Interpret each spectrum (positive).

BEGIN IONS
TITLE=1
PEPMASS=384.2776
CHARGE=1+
384.2748 100 C21H38NO5+ precursor
292.2266 67 C18H30NO2+ (loss of C3H8O3)
240.1231 12 C12H18NO4+
138.1278 10 C9H16N+
366.2656 7 C21H36NO4+ (loss of H2O)
84.0809 6 C5H10N+
126.0913 5 C7H12NO+
83.0857 5 C6H11+
180.1015 5 C10H14NO2+
293.2310 5
END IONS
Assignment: Ion formula probably C21H38NO5+. (p = 0.79). Observed at 183 s.

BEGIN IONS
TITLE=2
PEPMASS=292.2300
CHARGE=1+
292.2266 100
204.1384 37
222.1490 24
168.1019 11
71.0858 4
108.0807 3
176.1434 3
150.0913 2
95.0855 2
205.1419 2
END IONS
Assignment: By mass alone: 71.0858 C5H11+. Observed at 186 s.

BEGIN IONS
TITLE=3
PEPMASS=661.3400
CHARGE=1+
303.1697 100 C17H23N2O3+
180.1020 77 C10H14NO2+
126.0914 46 C7H12NO+
166.0864 38 C9H12NO2+
212.0918 37 C10H14NO4+
433.1969 31 C22H29N2O7+
206.0813 20 C11H12NO3+
83.0857 19 C6H11+
184.0969 18 C9H14NO3+
411.1751 17
END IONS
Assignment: Ion formula probably C33H49N4O10+. (p = 0.50). Observed at 200 s.

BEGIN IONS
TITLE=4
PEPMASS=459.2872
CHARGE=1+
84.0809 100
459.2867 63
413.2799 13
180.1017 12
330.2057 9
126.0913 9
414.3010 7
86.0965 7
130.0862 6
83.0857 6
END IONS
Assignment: Mass differences fit CH2O2 to 413.2799. By mass alone: 86.0965 C5H12N+, 84.0809 C5H10N+, 83.0857 C6H11+. Tentative formulas, best first: C26H39N2O5+ (92% of fragment height). Observed at 183 s.

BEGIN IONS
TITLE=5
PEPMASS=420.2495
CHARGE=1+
234.1489 100 C14H20NO2+
60.0449 70 C2H6NO+
174.1278 28 C12H16N+
168.1020 27 C9H14NO2+
128.0706 27 C6H10NO2+
229.1435 22 C12H21O4+
293.1853 16 C16H25N2O3+
359.2333 16 C21H31N2O3+ (loss of CH3NO2)
420.2483 14 C22H34N3O5+ precursor
126.0914 13 C7H12NO+
END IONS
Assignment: Ion formula probably C22H34N3O5+. This scan alone may not settle the call. (p = 0.74). Observed at 182 s.

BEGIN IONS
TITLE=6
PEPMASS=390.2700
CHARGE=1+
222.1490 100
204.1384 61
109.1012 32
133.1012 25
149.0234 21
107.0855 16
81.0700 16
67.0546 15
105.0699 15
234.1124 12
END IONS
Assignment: By mass alone: 109.1012 C8H13+, 107.0855 C8H11+, 105.0699 C8H9+, 81.0700 C6H9+, 67.0546 C5H7+. Observed at 200 s.

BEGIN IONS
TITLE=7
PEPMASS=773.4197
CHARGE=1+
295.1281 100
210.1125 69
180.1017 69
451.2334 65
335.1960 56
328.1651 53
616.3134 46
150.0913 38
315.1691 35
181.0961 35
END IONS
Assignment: No confident match or formula. Observed at 213 s.

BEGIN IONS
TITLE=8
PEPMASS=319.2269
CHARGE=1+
194.1176 100
219.1380 52 C14H19O2+
107.0855 28 C8H11+
123.0805 25 C8H11O+
95.0856 20 C7H11+
81.0701 20 C6H9+
93.0700 16 C7H9+
135.1169 15
237.1481 14 C14H21O3+ (loss of C6H10)
121.1013 14
END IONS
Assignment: The ion is C20H31O3+. (p = 1.00). Observed at 212 s.

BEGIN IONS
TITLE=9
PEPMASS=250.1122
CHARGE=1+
182.0495 100 C6H8N5S+ (loss of C5H8)
250.1119 52 C11H16N5S+ precursor
194.0494 14 C7H8N5S+ (loss of C4H8)
69.0702 14 C5H9+
86.0965 5 C5H12N+
120.0809 4 C8H10N+
134.0461 4 C5H4N5+
END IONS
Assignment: [M+H]+ of C11H15N5S; best candidate, uncertain: N-(3-methylbut-2-enyl)-2-methylsulfanyl-7H-purin-6-amine, CSc1nc(NCC=C(C)C)c2[nH]cnc2n1. (p = 0.60). Observed at 216 s.
Possible structures for C11H15N5S [M+H]+ (probability): 0.60 N-(3-methylbut-2-enyl)-2-methylsulfanyl-7H-purin-6-amine, CSc1nc(NCC=C(C)C)c2[nH]cnc2n1 | 0.40 not listed

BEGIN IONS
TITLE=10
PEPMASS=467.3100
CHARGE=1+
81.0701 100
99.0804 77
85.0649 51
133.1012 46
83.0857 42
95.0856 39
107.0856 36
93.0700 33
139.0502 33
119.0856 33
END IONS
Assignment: By mass alone: 119.0856 C9H11+, 107.0856 C8H11+, 95.0856 C7H11+, 93.0700 C7H9+, 83.0857 C6H11+, 81.0701 C6H9+. Tentative formulas, best first: C25H43N2O6+ (100% of fragment height). Observed at 221 s.

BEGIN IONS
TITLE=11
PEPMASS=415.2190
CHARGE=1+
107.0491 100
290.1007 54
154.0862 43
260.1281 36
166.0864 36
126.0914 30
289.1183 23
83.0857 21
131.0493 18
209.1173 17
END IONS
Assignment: By mass alone: 83.0857 C6H11+. Tentative formulas, best first: C23H31N2O5+ (100% of fragment height). Observed at 193 s.

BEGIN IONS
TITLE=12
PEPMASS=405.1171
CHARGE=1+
405.1183 100 C20H21O9+ precursor
375.0711 64 C18H15O9+ (loss of C2H6)
222.1490 43
204.1383 30
81.0700 25 C6H9+
390.0945 22 C19H18O9+•
95.0855 18 C7H11+
147.1169 14 C11H15+
223.1517 13
83.0856 13 C6H11+
END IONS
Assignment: Likely formula C20H20O9 ([M+H]+, ion C20H21O9+). This scan alone may not settle the call. (p = 0.92). Observed at 217 s.

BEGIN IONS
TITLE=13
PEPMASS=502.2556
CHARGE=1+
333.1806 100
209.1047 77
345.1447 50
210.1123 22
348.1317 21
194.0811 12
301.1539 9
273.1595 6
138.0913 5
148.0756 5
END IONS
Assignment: Tentative formulas, best first: C24H41NO8P+ (98% of fragment height). Observed at 191 s.

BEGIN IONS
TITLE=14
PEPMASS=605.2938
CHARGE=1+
301.1538 100 C17H21N2O3+
180.1021 83 C10H14NO2+
480.2115 79 C26H30N3O6+
166.0864 69 C9H12NO2+
210.1126 53 C11H16NO3+
257.1650 52 C16H21N2O+
255.1491 51 C16H19N2O+
317.1491 51 C17H21N2O4+
289.1540 50 C16H21N2O3+
587.2859 47 C33H39N4O6+ (loss of H2O)
END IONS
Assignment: Ion formula probably C33H41N4O7+. Likely class: Tetrapyrroles and derivatives. (p = 0.79). Observed at 221 s.

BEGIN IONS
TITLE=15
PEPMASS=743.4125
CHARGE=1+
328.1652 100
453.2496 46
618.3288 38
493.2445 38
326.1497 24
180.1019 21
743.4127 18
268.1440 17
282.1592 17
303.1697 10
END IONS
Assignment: Unknown. Observed at 218 s.

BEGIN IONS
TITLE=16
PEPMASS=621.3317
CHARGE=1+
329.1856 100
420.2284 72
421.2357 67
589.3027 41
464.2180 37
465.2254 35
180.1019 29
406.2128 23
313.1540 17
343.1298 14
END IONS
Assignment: Unassigned. Observed at 208 s.

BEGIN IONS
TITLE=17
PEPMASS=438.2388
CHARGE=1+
130.0651 100 C9H8N+
126.0913 14 C7H12NO+
291.1697 14 C16H23N2O3+
309.1801 7 C16H25N2O4+
166.0863 6 C9H12NO2+
83.0856 4 C6H11+
184.0967 4
131.0685 3
END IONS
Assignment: Likely formula C25H31N3O4 ([M+H]+, ion C25H32N3O4+). (p = 0.75). Observed at 217 s.

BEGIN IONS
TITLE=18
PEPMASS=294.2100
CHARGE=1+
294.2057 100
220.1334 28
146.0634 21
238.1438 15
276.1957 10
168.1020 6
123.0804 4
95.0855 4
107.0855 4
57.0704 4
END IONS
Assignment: By mass alone: 57.0704 C4H9+. Observed at 182 s.

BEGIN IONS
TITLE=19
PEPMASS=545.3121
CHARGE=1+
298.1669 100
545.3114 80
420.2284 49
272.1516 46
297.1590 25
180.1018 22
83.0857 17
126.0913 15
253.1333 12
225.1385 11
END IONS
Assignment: By mass alone: 83.0857 C6H11+. Observed at 213 s.

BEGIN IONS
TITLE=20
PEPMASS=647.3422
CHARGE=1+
232.0944 100
522.2581 69
647.3431 59 C34H48N4NaO7+ precursor
397.1737 37
180.1018 35 C10H14NO2+
148.0734 22 C7H11NNaO+
313.1531 20
202.0844 17 C10H13NNaO2+
365.1452 16
325.1513 16
END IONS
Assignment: Likely formula C34H48N4O7 ([M+Na]+, ion C34H48N4NaO7+). (p = 0.79). Observed at 193 s.

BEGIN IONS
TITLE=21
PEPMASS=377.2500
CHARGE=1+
125.0961 100 C8H13O+
217.1436 80 C11H21O4+
97.1012 78 C7H13+
359.2431 68 C19H35O6+ (loss of H2O)
107.0855 34 C8H11+
143.1067 30 C8H15O2+
83.0857 29 C6H11+
55.0548 28 C4H7+
79.0544 22 C6H7+
81.0700 17 C6H9+
END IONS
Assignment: Ion formula probably C19H37O7+. Observed at 216 s.

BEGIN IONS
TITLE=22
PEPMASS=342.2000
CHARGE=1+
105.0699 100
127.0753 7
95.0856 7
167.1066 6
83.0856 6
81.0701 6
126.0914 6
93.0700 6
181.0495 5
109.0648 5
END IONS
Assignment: Tentative formulas, best first: C16H28N3O5+ (100% of fragment height). The first would be C16H27N3O5 as [M+H]+. If C16H28N3O5+: main product ions: 181.0495 C9H9O4+, 167.1066 C10H15O2+, 127.0753 C7H11O2+, 126.0914 C7H12NO+, 109.0648 C7H9O+, 105.0699 C8H9+, 95.0856 C7H11+, 93.0700 C7H9+, 83.0856 C6H11+, 81.0701 C6H9+. Observed at 204 s.

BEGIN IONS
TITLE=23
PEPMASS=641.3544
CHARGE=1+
321.1806 100 C17H25N2O4+
168.1019 78 C9H14NO2+
303.1696 54 C17H23N2O3+
150.0914 43 C9H12NO+
178.0862 42 C10H12NO2+
275.1750 35 C16H23N2O2+
196.0967 29 C10H14NO3+
126.0913 20 C7H12NO+
108.0807 19 C7H10N+
293.1853 13 C16H25N2O3+
END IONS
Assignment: Ion formula probably C34H49N4O8+. Another ion of the same compound would help confirm this. (p = 0.90). Observed at 186 s.

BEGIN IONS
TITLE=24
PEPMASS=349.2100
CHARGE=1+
224.1283 100 C12H18NO3+
206.1176 71 C12H16NO2+
164.1071 62 C10H14NO+
166.0863 28 C9H12NO2+
180.1019 19 C10H14NO2+
126.0914 14 C7H12NO+
83.0857 10 C6H11+
224.0921 8 C11H14NO4+
95.0856 6 C7H11+
289.1904 5 C17H25N2O2+ (loss of C2H4O2)
END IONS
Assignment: Likely formula C19H28N2O4 ([M+H]+, ion C19H29N2O4+). (p = 0.76). Observed at 183 s.

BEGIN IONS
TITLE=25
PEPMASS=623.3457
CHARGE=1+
466.2337 100 C26H32N3O5+
591.3178 51 C33H43N4O6+ (loss of CH4O)
344.1731 51
299.1385 29 C17H19N2O3+
343.1656 28 C19H23N2O4+
467.2392 27
180.1020 23 C10H14NO2+
468.2486 21 C26H34N3O5+
301.1538 21 C17H21N2O3+
329.1493 10 C18H21N2O4+
END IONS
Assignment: Ion formula probably C34H47N4O7+. This scan alone may not settle the call. (p = 0.68). Observed at 189 s.

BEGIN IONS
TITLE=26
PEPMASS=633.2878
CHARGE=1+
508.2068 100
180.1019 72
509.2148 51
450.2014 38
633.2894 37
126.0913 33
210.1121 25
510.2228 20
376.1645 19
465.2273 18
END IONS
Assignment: No annotation. Observed at 190 s.

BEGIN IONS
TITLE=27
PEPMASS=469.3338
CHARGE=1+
205.1587 100 C14H21O+
187.1481 73 C14H19+
201.1636 64 C15H21+
145.1011 60 C11H13+
95.0855 57 C7H11+
119.0855 54 C9H11+
159.1168 52 C12H15+
107.0855 52 C8H11+
81.0700 47 C6H9+
185.1324 45 C14H17+
END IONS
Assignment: Ion formula probably C30H45O4+. This scan alone may not settle the call. (p = 0.79). Observed at 212 s.

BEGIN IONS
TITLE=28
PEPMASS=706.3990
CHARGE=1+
180.1020 100 C10H14NO2+
706.4003 78 C32H61NNaO14+ precursor
126.0913 44 C7H12NO+
291.1699 42
383.1595 37
74.0715 36
289.1284 36 C13H21O7+
431.1817 32
458.2641 25
83.0857 25 C6H11+
END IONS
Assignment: Ion formula probably C32H61NNaO14+. Another ion of the same compound would help confirm this. (p = 0.65). Observed at 217 s.

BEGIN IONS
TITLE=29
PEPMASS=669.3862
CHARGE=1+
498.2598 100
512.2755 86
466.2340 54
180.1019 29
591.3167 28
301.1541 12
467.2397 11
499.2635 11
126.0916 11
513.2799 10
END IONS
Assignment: No annotation. Observed at 205 s.

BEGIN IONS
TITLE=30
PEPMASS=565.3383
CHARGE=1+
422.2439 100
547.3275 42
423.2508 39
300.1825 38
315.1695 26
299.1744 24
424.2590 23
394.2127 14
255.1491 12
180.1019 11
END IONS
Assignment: Mass differences fit H2O to 547.3275. Tentative formulas, best first: C32H45N4O5+ (100% of fragment height). Observed at 211 s.

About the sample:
Sample origin: Homo sapiens
Mass spectrometer: Q Exactive
Clinical group: healthy
Extract: ethanol-water (9:1)
Method: C18 positive ESI, Q Exactive
Material: feces
Dataset: Amerindians UrbanizationGradient
